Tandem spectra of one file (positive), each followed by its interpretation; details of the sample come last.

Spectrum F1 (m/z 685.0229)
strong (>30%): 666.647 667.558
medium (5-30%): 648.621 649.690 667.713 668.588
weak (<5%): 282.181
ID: Likely inorganic or metal-containing ion. A better scan would help confirm this. RT = 717 s

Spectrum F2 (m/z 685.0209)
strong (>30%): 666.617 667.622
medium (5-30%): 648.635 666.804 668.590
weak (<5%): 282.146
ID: Likely inorganic or metal-containing ion. RT = 676 s

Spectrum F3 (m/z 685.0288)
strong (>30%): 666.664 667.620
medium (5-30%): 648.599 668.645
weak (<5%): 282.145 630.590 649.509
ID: Likely inorganic or metal-containing ion. RT = 725 s

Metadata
Sample origin: Fungi
Mass spectrometer: amaZon X
Preparation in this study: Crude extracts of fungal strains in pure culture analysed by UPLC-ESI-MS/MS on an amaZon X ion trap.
This injection: setting: root endosphere isolate; method: UPLC-ESI-MS/MS, amaZon X; material: crude extract of pure fungal culture
Study: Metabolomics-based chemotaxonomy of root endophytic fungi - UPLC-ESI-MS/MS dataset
Tags: Endophytes, Fungi
Accession: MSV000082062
